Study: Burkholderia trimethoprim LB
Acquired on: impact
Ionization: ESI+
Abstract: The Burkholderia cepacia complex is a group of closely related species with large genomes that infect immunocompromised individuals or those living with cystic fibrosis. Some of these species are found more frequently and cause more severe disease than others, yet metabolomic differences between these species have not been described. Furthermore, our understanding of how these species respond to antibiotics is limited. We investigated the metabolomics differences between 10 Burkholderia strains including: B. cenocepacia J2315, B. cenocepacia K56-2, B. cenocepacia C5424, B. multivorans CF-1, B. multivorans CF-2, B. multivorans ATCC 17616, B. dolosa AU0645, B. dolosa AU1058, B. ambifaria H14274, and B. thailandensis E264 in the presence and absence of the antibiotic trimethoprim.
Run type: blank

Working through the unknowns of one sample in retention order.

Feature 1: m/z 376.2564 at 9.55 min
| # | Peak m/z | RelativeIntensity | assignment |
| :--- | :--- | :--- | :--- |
| 1 | 125.0704 | 5 | C6H9N2O+ |
| 2 | 126.0546 | 3 | C6H8NO2+ |
| 3 | 191.1172 | 2 | C11H15N2O+ |
| 4 | 208.1449 | 6 | C11H18N3O+ |
| 5 | 209.1283 | 22 | C11H17N2O2+ |
| 6 | 218.1295 | 10 | C12H16N3O+ |
| 7 | 219.1139 | 3 | C12H15N2O2+ |
| 8 | 275.1753 | 11 | C16H23N2O2+ (piece *c1cc(NC(=O)C(C)(C)C)cc(NC(=O)C(C)(C)C)c1) |
| 9 | 276.1786 | 2 |  |
| 10 | 292.2034 | 23 |  |
| 11 | 293.1873 | 9 |  |
| 12 | 302.1868 | 17 | C17H24N3O2+ |
| 13 | 303.1900 | 4 |  |
| 14 | 376.2600 | 100 | precursor |
-> Likely CC(C)(C)C(=O)Nc1cc(NC(=O)C(C)(C)C)cc(NC(=O)C(C)(C)C)c1 (C21H33N3O3, [M+H]+). Likely class: Benzene and substituted derivatives.
Structure candidates for C21H33N3O3 [M+H]+, most likely first: CC(C)(C)C(=O)Nc1cc(NC(=O)C(C)(C)C)cc(NC(=O)C(C)(C)C)c1: 71%; not listed: 29%

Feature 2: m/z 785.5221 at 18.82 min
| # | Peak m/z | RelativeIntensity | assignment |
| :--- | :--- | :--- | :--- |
| 1 | 86.0591 | 8 |  |
| 2 | 95.0844 | 5 |  |
| 3 | 195.0020 | 100 | C3H9NaO6P+ |
| 4 | 785.5250 | 47 | precursor |
-> Best ion formula, uncertain: C41H79NaO10P+. This scan alone may not settle the call.

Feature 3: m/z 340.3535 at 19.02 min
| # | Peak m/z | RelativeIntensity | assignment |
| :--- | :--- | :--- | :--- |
| 1 | 88.0747 | 20 | C4H10NO+ |
| 2 | 102.0898 | 12 | C5H12NO+ |
| 3 | 116.1066 | 4 | C6H14NO+ |
| 4 | 340.3559 | 100 | precursor |
-> [M+H]+ of C22H45NO; a weak lead is Docosanamide, CCCCCCCCCCCCCCCCCCCCCC(N)=O or something close to it. Likely class: Fatty Acyls.
Structure candidates for C22H45NO [M+H]+, most likely first: Docosanamide, CCCCCCCCCCCCCCCCCCCCCC(N)=O: 69%; amylamine-C17:0, CCCCCCCCCCCCCCCCC(=O)NCCCCC: 3%; not listed: 28%

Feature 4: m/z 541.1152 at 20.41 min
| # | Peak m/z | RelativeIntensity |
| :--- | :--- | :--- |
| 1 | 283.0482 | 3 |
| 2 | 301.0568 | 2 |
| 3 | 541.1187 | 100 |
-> Reads as siloxane background ion. This scan alone may not settle the call.

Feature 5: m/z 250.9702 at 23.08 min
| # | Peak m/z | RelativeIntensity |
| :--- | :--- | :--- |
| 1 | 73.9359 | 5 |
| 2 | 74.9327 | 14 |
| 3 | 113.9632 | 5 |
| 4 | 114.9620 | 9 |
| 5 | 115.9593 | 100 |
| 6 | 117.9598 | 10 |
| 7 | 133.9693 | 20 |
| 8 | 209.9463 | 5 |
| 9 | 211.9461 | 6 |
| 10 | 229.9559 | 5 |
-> Reads as inorganic or metal-containing ion.

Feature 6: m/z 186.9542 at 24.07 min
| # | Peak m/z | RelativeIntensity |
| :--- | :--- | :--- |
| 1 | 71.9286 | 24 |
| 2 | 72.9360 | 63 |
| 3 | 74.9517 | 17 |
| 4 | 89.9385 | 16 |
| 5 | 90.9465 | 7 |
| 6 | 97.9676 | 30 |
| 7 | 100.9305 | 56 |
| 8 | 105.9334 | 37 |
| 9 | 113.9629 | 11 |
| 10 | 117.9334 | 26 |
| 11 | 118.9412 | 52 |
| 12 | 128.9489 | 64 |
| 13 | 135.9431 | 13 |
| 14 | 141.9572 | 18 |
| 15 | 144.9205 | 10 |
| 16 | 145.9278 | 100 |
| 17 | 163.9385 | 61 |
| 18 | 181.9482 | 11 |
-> Reads as inorganic or metal-containing ion.
